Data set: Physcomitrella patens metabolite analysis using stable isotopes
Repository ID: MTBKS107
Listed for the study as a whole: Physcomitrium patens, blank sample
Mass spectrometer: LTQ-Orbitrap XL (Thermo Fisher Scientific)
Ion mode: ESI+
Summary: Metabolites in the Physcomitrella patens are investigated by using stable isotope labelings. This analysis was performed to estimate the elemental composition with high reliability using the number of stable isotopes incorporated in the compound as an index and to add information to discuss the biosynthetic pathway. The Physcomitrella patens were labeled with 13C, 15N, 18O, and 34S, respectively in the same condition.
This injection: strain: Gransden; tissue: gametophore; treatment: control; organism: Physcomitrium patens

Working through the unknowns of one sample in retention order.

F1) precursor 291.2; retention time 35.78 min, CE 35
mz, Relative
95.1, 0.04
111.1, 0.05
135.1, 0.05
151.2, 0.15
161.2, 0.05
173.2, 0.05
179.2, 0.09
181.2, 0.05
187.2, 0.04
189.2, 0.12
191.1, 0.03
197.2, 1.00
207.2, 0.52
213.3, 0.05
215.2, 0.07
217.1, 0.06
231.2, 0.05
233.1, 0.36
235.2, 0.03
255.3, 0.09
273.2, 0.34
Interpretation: Best ion formula, uncertain: C18H27O3+. The call may need more than this one scan.

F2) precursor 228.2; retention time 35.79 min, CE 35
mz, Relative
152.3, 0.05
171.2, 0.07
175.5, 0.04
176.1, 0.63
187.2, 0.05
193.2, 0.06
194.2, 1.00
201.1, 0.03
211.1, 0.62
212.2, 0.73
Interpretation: Best ion formula, uncertain: C13H26NO2+. This scan alone may not settle the call.

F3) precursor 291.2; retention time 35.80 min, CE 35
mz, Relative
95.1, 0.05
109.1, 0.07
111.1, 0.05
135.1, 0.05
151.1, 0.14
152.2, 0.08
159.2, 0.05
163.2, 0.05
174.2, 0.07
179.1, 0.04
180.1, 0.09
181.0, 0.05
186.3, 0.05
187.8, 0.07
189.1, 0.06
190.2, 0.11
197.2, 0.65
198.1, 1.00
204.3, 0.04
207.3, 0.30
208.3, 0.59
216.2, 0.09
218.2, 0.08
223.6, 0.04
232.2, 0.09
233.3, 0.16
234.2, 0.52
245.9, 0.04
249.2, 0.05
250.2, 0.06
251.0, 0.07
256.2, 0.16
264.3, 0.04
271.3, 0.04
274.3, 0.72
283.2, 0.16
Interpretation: Best ion formula, uncertain: C18H27O3+. The call may need more than this one scan.

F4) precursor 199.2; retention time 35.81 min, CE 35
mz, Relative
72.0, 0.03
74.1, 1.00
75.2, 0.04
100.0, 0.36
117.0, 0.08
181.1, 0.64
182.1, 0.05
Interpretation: Best ion formula, uncertain: C11H23N2O+. The call may need more than this one scan.

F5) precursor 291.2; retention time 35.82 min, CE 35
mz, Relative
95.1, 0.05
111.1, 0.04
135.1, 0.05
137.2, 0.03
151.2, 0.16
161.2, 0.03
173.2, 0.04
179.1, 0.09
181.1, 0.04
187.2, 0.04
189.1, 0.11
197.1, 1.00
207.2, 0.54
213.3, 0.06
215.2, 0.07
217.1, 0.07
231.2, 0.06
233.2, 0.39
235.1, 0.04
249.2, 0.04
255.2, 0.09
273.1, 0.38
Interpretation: Best ion formula, uncertain: C18H27O3+. The call may need more than this one scan.

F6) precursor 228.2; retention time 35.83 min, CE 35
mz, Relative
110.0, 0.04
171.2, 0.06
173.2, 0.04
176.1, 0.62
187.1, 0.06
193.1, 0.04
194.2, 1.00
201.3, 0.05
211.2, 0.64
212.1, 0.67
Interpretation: Best ion formula, uncertain: C13H26NO2+. This scan alone may not settle the call.

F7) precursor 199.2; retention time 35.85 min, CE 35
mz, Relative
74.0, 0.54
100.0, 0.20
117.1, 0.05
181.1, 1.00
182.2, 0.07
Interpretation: Best ion formula, uncertain: C11H23N2O+. The call may need more than this one scan.

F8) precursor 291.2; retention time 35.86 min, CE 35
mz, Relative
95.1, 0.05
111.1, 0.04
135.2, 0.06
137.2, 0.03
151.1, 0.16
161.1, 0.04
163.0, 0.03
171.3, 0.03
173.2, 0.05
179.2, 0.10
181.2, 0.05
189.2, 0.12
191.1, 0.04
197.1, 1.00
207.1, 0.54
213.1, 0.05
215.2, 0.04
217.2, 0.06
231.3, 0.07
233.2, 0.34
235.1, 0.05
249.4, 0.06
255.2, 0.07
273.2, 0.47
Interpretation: Best ion formula, uncertain: C18H27O3+. The call may need more than this one scan.
